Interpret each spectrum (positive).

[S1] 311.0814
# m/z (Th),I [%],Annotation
92.0497,18,C6H6N+
108.0445,36,C6H6NO+
127.0498,5,C5H7N2O2+ (C7H8N2O2S lost)
154.0616,10,
155.0693,8,C8H11O3+ (C4H4N4OS lost)
156.0113,39,C6H6NO2S+ (C6H9N3O2 lost)
156.0772,100,
157.0801,7,
173.0589,8,
177.0559,4,
218.0236,8,C6H8N3O4S+ (C6H7N lost)
230.0792,7,
245.1046,13,
311.0824,19,precursor
Annotation: Likely Sulfadimethoxine, COc1cc(NS(=O)(=O)c2ccc(N)cc2)nc(OC)n1 (C12H14N4O4S, [M+H]+). Eluted at 4.3 min.
Structure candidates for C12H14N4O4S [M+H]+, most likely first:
  Sulfadimethoxine, COc1cc(NS(=O)(=O)c2ccc(N)cc2)nc(OC)n1 79%
  sulphamoprine, COc1cc(OC)nc(NS(=O)(=O)c2ccc(N)cc2)n1 9%
  Sulfadoxine, COc1ncnc(NS(=O)(=O)c2ccc(N)cc2)c1OC 5%
  other 7%

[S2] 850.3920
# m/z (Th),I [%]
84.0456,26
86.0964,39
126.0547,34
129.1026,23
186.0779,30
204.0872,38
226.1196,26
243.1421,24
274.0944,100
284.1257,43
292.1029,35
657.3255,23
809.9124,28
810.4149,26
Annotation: Fragments with one fitting formula: 129.1026 C6H13N2O+, 86.0964 C5H12N+. Commonly read as 86.0964 (leucine or isoleucine immonium), though other structures fit. Formula: undetermined. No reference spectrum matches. Eluted at 4.3 min.

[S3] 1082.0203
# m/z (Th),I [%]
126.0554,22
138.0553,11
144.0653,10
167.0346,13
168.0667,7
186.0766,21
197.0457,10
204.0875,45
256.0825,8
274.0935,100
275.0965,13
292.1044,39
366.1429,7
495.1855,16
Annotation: Fragments with one fitting formula: 144.0653 C6H10NO3+, 138.0553 C7H8NO2+, 126.0554 C6H8NO2+. Formula: undetermined. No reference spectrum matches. Eluted at 4.3 min.

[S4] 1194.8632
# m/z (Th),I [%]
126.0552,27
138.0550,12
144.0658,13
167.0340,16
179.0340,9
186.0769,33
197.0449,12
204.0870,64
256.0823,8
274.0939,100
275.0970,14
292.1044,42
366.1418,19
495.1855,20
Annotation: Fragments with one fitting formula: 138.0550 C7H8NO2+, 126.0552 C6H8NO2+. Formula: undetermined. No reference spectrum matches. Eluted at 4.4 min.

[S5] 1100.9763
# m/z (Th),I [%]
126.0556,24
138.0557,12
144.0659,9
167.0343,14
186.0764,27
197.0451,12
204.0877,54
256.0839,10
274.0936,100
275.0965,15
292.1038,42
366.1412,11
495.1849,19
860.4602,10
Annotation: Fragments with one fitting formula: 126.0556 C6H8NO2+. Formula: undetermined. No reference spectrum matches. Eluted at 4.4 min.

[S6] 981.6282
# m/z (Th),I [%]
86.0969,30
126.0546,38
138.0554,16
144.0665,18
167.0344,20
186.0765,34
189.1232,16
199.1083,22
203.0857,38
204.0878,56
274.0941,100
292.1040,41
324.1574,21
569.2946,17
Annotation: Fragments with one fitting formula: 138.0554 C7H8NO2+, 86.0969 C5H12N+. Commonly read as 86.0969 (leucine or isoleucine immonium), though other structures fit. Formula: undetermined. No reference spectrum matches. Eluted at 4.5 min.

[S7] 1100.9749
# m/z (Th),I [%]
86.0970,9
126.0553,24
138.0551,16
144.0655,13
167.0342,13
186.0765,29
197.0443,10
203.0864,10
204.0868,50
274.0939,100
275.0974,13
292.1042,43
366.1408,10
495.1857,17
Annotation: Fragments with one fitting formula: 144.0655 C6H10NO3+, 138.0551 C7H8NO2+, 126.0553 C6H8NO2+, 86.0970 C5H12N+. Formula: undetermined. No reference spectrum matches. Eluted at 4.5 min.

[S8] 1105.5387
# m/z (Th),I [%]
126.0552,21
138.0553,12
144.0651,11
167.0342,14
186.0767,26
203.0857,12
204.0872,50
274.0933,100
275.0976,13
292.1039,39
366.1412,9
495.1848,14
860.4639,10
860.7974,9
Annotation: Fragments with one fitting formula: 144.0651 C6H10NO3+, 138.0553 C7H8NO2+, 126.0552 C6H8NO2+. Formula: undetermined. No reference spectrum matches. Eluted at 4.5 min.

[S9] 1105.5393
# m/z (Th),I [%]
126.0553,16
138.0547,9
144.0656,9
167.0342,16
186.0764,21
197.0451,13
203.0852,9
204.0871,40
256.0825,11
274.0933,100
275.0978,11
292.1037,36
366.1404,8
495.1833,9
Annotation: Fragments with one fitting formula: 144.0656 C6H10NO3+, 126.0553 C6H8NO2+. Formula: undetermined. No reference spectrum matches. Eluted at 4.5 min.

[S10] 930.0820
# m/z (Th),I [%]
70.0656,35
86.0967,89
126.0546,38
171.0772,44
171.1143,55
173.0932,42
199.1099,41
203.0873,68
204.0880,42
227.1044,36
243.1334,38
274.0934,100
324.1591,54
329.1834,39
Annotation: Fragments with one fitting formula: 86.0967 C5H12N+, 70.0656 C4H8N+. Commonly read as 86.0967 (leucine or isoleucine immonium), 70.0656 (proline immonium), though other structures fit. Formula: undetermined. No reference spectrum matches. Eluted at 4.6 min.

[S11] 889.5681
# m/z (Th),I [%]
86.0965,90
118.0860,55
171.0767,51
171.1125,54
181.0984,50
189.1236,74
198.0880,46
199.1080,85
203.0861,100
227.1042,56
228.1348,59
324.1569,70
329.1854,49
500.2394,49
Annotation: Fragments with one fitting formula: 118.0860 C5H12NO2+, 86.0965 C5H12N+. Commonly read as 86.0965 (leucine or isoleucine immonium), though other structures fit. Formula: undetermined. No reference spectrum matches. Eluted at 4.6 min.

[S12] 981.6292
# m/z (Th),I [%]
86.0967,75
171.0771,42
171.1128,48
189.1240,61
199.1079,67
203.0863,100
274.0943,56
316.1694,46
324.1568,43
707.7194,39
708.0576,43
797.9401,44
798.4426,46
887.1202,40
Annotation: Fragments with one fitting formula: 86.0967 C5H12N+. Commonly read as 86.0967 (leucine or isoleucine immonium), though other structures fit. Formula: undetermined. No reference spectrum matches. Eluted at 4.6 min.

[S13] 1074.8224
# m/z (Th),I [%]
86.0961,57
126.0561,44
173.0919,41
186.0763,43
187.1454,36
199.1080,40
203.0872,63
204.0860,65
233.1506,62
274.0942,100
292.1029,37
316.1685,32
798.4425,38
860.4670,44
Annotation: Fragments with one fitting formula: 86.0961 C5H12N+. Commonly read as 86.0961 (leucine or isoleucine immonium), though other structures fit. Formula: undetermined. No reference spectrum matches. Eluted at 4.6 min.

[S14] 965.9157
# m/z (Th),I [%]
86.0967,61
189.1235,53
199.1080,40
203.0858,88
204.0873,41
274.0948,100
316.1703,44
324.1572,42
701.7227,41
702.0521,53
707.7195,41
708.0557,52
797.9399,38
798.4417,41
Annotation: Fragments with one fitting formula: 86.0967 C5H12N+. Commonly read as 86.0967 (leucine or isoleucine immonium), though other structures fit. Formula: undetermined. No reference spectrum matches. Eluted at 4.6 min.

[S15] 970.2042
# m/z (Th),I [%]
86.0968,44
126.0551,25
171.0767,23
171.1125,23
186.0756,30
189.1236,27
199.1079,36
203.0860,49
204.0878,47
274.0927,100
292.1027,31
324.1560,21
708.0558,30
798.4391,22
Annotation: Fragments with one fitting formula: 126.0551 C6H8NO2+, 86.0968 C5H12N+. Commonly read as 86.0968 (leucine or isoleucine immonium), though other structures fit. Formula: undetermined. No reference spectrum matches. Eluted at 4.7 min.

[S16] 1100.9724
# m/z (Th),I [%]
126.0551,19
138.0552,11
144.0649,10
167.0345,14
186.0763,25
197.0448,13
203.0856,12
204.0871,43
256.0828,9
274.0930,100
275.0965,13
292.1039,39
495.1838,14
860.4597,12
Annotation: Fragments with one fitting formula: 144.0649 C6H10NO3+, 138.0552 C7H8NO2+, 126.0551 C6H8NO2+. Formula: undetermined. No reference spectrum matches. Eluted at 4.8 min.

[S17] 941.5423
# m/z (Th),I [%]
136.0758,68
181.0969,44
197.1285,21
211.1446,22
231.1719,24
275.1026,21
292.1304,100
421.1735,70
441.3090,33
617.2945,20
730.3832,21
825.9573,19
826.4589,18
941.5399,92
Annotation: Fragments with one fitting formula: 136.0758 C8H10NO+. Commonly read as 136.0758 (tyrosine immonium), though other structures fit. Formula: undetermined. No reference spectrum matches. Eluted at 4.9 min.

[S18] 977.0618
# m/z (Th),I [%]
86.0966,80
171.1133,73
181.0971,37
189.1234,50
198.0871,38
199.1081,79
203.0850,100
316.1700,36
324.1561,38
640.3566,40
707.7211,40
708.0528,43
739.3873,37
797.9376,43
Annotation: Fragments with one fitting formula: 86.0966 C5H12N+. Commonly read as 86.0966 (leucine or isoleucine immonium), though other structures fit. Formula: undetermined. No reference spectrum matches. Eluted at 4.9 min.

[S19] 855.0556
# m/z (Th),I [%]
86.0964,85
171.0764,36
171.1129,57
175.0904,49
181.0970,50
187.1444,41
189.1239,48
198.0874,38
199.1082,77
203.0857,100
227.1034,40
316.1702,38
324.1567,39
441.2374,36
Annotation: Fragments with one fitting formula: 86.0964 C5H12N+. Commonly read as 86.0964 (leucine or isoleucine immonium), though other structures fit. Formula: undetermined. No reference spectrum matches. Eluted at 4.9 min.

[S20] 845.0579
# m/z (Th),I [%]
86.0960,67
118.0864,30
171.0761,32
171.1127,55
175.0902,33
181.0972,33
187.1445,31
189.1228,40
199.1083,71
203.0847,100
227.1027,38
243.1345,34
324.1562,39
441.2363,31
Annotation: Fragments with one fitting formula: 118.0864 C5H12NO2+, 86.0960 C5H12N+. Commonly read as 86.0960 (leucine or isoleucine immonium), though other structures fit. Formula: undetermined. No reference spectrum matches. Eluted at 4.9 min.

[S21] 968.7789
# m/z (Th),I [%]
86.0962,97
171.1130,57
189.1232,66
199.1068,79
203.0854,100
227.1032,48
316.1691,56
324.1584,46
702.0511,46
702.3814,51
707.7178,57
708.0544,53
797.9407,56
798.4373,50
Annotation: Fragments with one fitting formula: 86.0962 C5H12N+. Commonly read as 86.0962 (leucine or isoleucine immonium), though other structures fit. Formula: undetermined. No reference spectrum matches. Eluted at 4.9 min.

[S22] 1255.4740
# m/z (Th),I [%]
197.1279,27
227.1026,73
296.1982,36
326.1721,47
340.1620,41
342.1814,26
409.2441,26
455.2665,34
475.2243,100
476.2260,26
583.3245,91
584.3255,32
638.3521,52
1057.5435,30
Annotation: Formula: undetermined. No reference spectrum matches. Eluted at 5.0 min.

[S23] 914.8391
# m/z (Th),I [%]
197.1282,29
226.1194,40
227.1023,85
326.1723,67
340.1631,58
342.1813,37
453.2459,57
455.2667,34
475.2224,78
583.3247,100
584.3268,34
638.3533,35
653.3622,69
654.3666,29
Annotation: Formula: undetermined. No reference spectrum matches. Eluted at 5.1 min.

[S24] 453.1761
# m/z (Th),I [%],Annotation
83.0475,4,
111.0418,6,
149.0220,43,C8H5O3+
155.0700,71,C8H11O3+
156.0739,7,
193.0491,100,C10H9O4+
194.0538,19,
237.0743,44,C12H13O5+
241.0517,5,
255.0863,12,C12H15O6+ (C10H14O4 lost)
281.1027,29,C14H17O6+ (C8H12O4 lost)
409.1516,24,
451.2284,5,
453.1738,52,precursor
Annotation: Tentatively O=C1CCCCC(=O)OCCOCCOC(=O)c2cccc(c2)C(=O)OCCOCCO1 or a related isomer (C22H28O10, [M+H]+). Eluted at 5.5 min.
Structure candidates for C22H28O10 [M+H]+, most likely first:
  O=C1CCCCC(=O)OCCOCCOC(=O)c2ccccc2C(=O)OCCOCCO1 30%
  O=C1CCCCC(=O)OCCOCCOC(=O)c2cccc(c2)C(=O)OCCOCCO1 23%
  O=C1CCCCC(=O)OCCOCCOC(=O)c2ccc(cc2)C(=O)OCCOCCO1 (in silico) 3%
  other 44%

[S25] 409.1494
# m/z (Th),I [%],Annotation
111.0423,5,
149.0234,35,C8H5O3+
155.0706,37,C8H11O3+
193.0485,100,C10H9O4+
194.0500,10,
237.0780,21,
281.1009,26,C14H17O6+ (C6H8O3 lost)
365.1199,6,C18H21O8+ (C2H4O lost)
409.1523,12,precursor
Annotation: Tentatively O=C1CCCCC(=O)OCCOC(=O)c2ccccc2C(=O)OCCOCCO1 or a related isomer (C20H24O9, [M+H]+). Eluted at 5.6 min.
Structure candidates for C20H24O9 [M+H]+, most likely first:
  O=C1CCCCC(=O)OCCOC(=O)c2ccccc2C(=O)OCCOCCO1 18%
  O=C1CCCCC(=O)OCCOC(=O)c2cccc(c2)C(=O)OCCOCCO1 11%
  other 71%

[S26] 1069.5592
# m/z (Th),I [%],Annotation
145.0488,28,C6H9O4+
147.0642,7,C6H11O4+
159.0289,7,C6H7O5+
189.1639,6,C14H21+
203.1828,8,
217.1948,17,C16H25+
365.3231,7,
405.3489,20,C30H45+
406.3517,7,
423.3623,100,C30H47O+
424.3648,29,
567.4030,11,
599.3920,12,C36H55O7+
600.3968,7,
Annotation: Tentatively Soyasaponin bg, CC1=C(O)C(=O)CC(OC2CC(C)(C)CC3C4=CCC5C6(C)CCC(OC7OC(C(=O)O)C(O)C(O)C7OC7OC(CO)C(O)C(O)C7OC7OC(C)C(O)C(O)C7O)C(C)(CO)C6CCC5(C)C4(C)CCC23C)O1 or a related isomer (C54H84O21, [M+H]+). Eluted at 6.1 min.
Structure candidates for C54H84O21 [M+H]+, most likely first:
  Soyasaponin bg, CC1=C(O)C(=O)CC(OC2CC(C)(C)CC3C4=CCC5C6(C)CCC(OC7OC(C(=O)O)C(O)C(O)C7OC7OC(CO)C(O)C(O)C7OC7OC(C)C(O)C(O)C7O)C(C)(CO)C6CCC5(C)C4(C)CCC23C)O1 70%
  other 30%

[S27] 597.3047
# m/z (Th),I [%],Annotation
95.0835,5,
98.9869,5,
107.0853,6,C8H11+
155.0083,19,
163.1470,5,C12H19+
173.0216,5,
245.2241,6,C18H29+
261.0433,6,
263.2418,7,
264.2419,4,
335.0721,7,C9H20O11P+
337.2722,100,C21H37O3+
338.2791,24,
Annotation: A weak lead: LPI 18:2, C27H49O12P, [M+H]+. Eluted at 6.6 min.

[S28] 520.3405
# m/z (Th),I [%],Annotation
86.0959,3,
124.9994,5,C2H6O4P+
184.0726,100,C5H15NO4P+
185.0766,4,
337.2710,7,C21H37O3+ (C5H14NO4P lost)
Annotation: Likely the lipid LPC 18:2 (C26H50NO7P, [M+H]+). Eluted at 6.7 min.

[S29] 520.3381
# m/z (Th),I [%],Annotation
86.0953,6,C5H12N+
104.1053,22,
124.9979,9,
146.9809,27,
184.0722,100,C5H15NO4P+
185.0755,9,
258.1094,5,
313.2710,32,C19H37O3+
339.2880,16,C21H39O3+ (C5H12NO4P lost)
459.2467,8,
460.2475,6,
502.3436,5,
518.3240,5,
520.3403,12,precursor
Annotation: A weak lead: LPC 18:2, C26H50NO7P, [M+H]+. Eluted at 6.9 min.

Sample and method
Source given for the study: food metagenome
Instrument: maXis
Preparation in this study: Food powders extracted with ethanol or methanol (10x dilution); C18 reversed-phase UHPLC, Bruker maXis Impact QTOF, positive mode LC-MS/MS.
Sample: method: C18 RP-UHPLC maXis positive; extract: methanol; material: ready-to-use supplementary food
Title: Peanut powders and RUSF
Keywords: food
Accession: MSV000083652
